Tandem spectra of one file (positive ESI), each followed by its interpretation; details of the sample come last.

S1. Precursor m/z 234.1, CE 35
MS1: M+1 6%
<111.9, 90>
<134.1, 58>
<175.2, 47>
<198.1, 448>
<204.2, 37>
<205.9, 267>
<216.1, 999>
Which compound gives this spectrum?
Best ion formula, uncertain: C8H12NO7+. Another ion of the same compound would help confirm this. RT = 10.2 min

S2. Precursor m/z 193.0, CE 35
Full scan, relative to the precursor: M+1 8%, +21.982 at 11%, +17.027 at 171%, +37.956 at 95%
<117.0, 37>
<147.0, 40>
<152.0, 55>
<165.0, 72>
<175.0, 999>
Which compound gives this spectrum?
Ion formula C6H9O7+; adduct and structure open. This scan alone may not settle the call. RT = 10.2 min

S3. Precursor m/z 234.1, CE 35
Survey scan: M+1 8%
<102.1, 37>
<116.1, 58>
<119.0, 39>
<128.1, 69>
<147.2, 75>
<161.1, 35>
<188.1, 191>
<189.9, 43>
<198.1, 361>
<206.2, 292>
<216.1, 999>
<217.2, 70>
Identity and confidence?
Best ion formula, uncertain: C8H12NO7+. Another ion of the same compound would help confirm this. RT = 10.3 min

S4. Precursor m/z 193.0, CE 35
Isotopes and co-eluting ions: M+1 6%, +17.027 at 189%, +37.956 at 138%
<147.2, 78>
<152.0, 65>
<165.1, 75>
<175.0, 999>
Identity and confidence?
Best ion formula, uncertain: C6H9O7+. This scan alone may not settle the call. RT = 10.3 min

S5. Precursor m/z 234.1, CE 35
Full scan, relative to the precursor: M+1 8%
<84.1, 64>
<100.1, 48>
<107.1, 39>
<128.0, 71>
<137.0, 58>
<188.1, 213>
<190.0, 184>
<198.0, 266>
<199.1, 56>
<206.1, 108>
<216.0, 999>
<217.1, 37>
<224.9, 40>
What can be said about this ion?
Best ion formula, uncertain: C8H12NO7+. Another ion of the same compound would help confirm this. RT = 10.3 min

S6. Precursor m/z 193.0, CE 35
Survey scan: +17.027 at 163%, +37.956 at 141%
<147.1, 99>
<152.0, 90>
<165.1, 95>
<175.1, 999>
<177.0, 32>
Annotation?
Best ion formula, uncertain: C6H9O7+. This scan alone may not settle the call. RT = 10.3 min

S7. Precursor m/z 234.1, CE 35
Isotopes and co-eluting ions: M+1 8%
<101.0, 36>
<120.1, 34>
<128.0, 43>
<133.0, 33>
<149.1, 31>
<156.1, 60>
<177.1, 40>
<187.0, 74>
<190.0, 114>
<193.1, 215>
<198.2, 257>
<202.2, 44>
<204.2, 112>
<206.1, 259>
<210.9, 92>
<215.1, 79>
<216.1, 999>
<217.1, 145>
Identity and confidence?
Best ion formula, uncertain: C8H12NO7+. Another ion of the same compound would help confirm this. RT = 10.3 min

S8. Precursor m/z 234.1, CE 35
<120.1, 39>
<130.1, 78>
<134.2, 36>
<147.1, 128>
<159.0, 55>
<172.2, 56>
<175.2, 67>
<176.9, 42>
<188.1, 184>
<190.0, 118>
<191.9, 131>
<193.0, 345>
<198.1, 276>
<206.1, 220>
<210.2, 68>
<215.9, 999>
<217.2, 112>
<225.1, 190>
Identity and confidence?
Best ion formula, uncertain: C8H12NO7+. Another ion of the same compound would help confirm this. RT = 10.4 min

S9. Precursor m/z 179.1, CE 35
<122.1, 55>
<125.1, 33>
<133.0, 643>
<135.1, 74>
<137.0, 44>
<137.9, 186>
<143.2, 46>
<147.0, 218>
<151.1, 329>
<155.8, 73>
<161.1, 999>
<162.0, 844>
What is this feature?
Best ion formula, uncertain: C10H15N2O+. This spectrum alone may not be enough to confirm it. RT = 11.4 min

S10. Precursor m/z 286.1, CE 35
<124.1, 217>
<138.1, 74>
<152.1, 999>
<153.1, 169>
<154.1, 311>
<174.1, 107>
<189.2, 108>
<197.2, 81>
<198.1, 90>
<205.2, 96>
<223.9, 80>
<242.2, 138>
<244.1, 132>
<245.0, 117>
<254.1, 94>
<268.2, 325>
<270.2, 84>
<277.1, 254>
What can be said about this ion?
Best ion formula, uncertain: C11H16N3O6+. Another ion of the same compound would help confirm this. RT = 11.7 min

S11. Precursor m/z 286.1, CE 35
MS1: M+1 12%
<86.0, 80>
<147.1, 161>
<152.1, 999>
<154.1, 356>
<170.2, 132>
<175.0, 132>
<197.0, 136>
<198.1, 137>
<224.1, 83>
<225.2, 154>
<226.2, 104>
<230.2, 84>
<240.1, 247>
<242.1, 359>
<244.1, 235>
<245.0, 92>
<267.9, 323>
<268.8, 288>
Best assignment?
Best ion formula, uncertain: C11H16N3O6+. Another ion of the same compound would help confirm this. RT = 11.7 min

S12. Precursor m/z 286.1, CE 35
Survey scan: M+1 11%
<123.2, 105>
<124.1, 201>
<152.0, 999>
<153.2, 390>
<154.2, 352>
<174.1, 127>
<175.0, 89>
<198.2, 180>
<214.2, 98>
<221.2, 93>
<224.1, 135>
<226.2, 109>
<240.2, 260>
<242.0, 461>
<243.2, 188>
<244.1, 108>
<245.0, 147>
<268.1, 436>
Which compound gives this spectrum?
Best ion formula, uncertain: C11H16N3O6+. Another ion of the same compound would help confirm this. RT = 11.7 min

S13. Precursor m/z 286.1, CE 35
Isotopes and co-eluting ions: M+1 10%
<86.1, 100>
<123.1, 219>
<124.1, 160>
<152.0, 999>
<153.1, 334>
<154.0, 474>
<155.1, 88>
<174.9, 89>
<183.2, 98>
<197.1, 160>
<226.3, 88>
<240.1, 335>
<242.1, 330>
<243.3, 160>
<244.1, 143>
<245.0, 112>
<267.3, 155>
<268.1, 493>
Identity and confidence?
Best ion formula, uncertain: C11H16N3O6+. Another ion of the same compound would help confirm this. RT = 11.7 min

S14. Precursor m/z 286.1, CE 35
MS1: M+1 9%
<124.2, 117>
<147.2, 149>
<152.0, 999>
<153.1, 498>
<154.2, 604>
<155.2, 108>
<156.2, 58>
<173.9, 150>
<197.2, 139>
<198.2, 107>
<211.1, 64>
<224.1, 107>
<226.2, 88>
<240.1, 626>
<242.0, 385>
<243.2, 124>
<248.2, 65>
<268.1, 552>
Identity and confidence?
Best ion formula, uncertain: C11H16N3O6+. Another ion of the same compound would help confirm this. RT = 11.8 min

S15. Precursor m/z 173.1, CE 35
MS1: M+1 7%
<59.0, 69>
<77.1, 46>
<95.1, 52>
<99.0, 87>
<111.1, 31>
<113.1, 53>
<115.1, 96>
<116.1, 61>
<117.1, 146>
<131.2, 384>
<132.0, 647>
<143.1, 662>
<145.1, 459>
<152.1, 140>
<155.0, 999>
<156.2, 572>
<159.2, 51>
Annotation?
Best ion formula, uncertain: C8H17N2O2+. Another ion of the same compound would help confirm this. RT = 11.9 min

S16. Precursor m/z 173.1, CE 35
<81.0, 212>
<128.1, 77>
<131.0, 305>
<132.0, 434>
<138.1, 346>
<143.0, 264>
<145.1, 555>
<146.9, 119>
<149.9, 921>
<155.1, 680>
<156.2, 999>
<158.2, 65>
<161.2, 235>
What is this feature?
Best ion formula, uncertain: C8H17N2O2+. Another ion of the same compound would help confirm this. RT = 12.2 min

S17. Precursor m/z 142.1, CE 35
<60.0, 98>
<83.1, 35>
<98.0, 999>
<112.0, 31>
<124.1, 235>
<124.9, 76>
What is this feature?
Ion formula C6H12N3O+; adduct and structure open. This scan alone may not settle the call. RT = 12.7 min

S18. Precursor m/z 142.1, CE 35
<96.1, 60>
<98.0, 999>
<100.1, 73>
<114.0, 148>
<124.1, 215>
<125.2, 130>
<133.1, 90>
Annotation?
Best ion formula, uncertain: C6H12N3O+. RT = 13.1 min

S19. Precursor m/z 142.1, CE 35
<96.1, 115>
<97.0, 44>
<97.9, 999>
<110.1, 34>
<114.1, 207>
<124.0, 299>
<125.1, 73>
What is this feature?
Best ion formula, uncertain: C6H12N3O+. This scan alone may not settle the call. RT = 13.2 min

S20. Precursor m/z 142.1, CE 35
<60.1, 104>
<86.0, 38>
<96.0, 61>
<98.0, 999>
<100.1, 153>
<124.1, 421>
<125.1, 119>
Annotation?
Best ion formula, uncertain: C6H12N3O+. This scan alone may not settle the call. RT = 13.2 min

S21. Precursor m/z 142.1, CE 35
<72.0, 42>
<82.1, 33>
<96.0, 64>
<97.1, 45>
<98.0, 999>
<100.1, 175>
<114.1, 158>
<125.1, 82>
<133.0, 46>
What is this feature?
Ion formula C6H12N3O+; adduct and structure open. This scan alone may not settle the call. RT = 13.2 min

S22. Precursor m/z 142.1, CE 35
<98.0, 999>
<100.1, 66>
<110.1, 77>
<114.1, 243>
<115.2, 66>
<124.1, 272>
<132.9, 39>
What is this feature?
Best ion formula, uncertain: C6H12N3O+. This scan alone may not settle the call. RT = 13.3 min

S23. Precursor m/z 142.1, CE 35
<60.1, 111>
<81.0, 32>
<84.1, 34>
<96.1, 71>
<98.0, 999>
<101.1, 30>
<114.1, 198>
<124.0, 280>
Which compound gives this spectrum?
Best ion formula, uncertain: C6H12N3O+. This scan alone may not settle the call. RT = 13.4 min

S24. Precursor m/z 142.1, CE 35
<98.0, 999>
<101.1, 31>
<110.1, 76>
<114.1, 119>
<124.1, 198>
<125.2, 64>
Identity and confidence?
Best ion formula, uncertain: C6H12N3O+. This scan alone may not settle the call. RT = 13.4 min

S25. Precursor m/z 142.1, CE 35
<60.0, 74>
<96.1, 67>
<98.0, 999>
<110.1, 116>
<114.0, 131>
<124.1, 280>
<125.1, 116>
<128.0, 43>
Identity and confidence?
Best ion formula, uncertain: C6H12N3O+. This scan alone may not settle the call. RT = 13.4 min

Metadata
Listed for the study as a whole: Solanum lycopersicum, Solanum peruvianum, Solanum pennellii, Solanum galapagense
Acquired on: LTQ-FT (Thermo Fisher Scientific)
This injection: cultivar: LA3858; tissue: fruit; organism: Solanum peruvianum
Data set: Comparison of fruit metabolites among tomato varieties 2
